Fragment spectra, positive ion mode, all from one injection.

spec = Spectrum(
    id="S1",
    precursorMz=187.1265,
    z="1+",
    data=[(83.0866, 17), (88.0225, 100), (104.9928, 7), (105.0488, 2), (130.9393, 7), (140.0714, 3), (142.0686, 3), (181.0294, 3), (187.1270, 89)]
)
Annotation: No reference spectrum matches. No confident formula. Fragments with one fitting formula: 83.0866 C6H11+. Retention time: 13.6 min.

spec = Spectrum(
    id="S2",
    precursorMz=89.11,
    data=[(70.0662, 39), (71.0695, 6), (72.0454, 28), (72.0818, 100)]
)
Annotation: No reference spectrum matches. No confident formula. Fragments with one fitting formula: 72.0818 C4H10N+. Retention time: 13.6 min.

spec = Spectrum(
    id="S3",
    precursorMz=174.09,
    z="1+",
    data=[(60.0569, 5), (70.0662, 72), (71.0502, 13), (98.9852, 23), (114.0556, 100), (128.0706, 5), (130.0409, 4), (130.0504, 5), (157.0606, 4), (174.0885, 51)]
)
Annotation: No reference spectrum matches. No confident formula. Fragments with one fitting formula: 114.0556 C5H8NO2+, 71.0502 C4H7O+, 70.0662 C4H8N+. Retention time: 13.7 min.

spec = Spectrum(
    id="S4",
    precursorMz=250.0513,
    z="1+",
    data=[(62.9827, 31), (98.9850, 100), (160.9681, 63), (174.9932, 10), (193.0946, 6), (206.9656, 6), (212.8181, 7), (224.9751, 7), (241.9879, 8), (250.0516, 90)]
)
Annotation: Reads as inorganic or metal-containing ion. Retention time: 13.7 min.

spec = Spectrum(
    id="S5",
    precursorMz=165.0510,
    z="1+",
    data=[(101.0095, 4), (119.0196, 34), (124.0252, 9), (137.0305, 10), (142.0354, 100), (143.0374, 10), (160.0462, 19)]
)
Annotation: Reads as magnesium adduct ion (MgC6H9N2O2+). Retention time: 13.7 min.

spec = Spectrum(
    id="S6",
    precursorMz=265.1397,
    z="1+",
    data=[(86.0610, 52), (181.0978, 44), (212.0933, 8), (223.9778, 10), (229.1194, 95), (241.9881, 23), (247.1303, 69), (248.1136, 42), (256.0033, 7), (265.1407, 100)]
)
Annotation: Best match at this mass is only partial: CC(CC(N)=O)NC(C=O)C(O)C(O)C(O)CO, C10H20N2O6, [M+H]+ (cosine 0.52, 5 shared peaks). No confident formula. Fragments with one fitting formula: 86.0610 C4H8NO+. Retention time: 13.7 min.

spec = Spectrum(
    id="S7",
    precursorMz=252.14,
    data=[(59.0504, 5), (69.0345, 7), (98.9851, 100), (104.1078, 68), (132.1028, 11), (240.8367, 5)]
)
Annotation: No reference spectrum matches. No confident formula. Fragments with one fitting formula: 132.1028 C6H14NO2+, 104.1078 C5H14NO+, 69.0345 C4H5O+. Retention time: 13.7 min.

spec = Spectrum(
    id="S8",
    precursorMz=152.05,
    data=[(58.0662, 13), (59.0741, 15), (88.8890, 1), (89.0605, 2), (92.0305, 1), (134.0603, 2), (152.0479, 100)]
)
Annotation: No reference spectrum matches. No confident formula. Fragments with one fitting formula: 89.0605 C4H9O2+, 58.0662 C3H8N+. Retention time: 13.7 min.

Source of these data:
Organism: Caulobacter_sp
Acquired on: Q Exactive
Study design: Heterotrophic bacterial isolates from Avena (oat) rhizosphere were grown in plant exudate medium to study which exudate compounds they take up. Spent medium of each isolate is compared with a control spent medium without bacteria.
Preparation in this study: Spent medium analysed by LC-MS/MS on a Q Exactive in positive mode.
Material: spent medium
Method: Q Exactive, positive mode, LC-MS/MS
Strain: URHA0033
Treatment: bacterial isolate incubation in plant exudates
Study: Avena isolates exudates uptake
MassIVE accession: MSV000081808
